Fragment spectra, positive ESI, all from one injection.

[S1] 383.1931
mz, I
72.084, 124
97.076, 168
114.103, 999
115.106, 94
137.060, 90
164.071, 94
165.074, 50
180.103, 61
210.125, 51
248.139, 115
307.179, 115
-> Tentative composition C16H31O10+. A better scan would help confirm this. Observed at 179 s.

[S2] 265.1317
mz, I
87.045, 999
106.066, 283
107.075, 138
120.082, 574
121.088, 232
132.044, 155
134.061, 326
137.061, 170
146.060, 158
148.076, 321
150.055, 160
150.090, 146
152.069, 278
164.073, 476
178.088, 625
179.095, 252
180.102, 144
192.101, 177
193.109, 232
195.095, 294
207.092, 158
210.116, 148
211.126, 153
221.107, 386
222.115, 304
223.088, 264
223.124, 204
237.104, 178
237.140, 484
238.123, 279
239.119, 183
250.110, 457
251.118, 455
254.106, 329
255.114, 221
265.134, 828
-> Small ions: 120.082 C8H10N+, 106.066 C7H8N+, 87.045 C4H7O2+. Possible markers: 120.082 (phenylalanine immonium). No formula scored well. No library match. Observed at 184 s.

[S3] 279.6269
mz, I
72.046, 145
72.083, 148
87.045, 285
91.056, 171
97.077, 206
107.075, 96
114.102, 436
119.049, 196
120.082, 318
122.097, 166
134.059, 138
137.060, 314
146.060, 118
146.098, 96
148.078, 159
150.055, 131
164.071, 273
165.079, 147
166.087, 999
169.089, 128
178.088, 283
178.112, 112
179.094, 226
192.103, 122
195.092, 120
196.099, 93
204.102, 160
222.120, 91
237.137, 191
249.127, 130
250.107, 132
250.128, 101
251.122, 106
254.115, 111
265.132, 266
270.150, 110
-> Small ions: 72.046 C3H6NO+. No formula scored well. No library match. Observed at 187 s.

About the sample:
Source given for the study: food metagenome
Instrument: maXis
Study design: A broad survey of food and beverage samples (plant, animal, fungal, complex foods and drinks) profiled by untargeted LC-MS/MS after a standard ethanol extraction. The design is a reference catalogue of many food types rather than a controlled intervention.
Run details: extract: ethanol-water (19:1); setting: solid material, frozen; food category: food_source_plant; method: C18 reverse phase UHPLC, ESI positive, Bruker maXis impact HD; material: Olives_NFS
Dataset: GFOP - Food - Beverage - Data set 1
Repository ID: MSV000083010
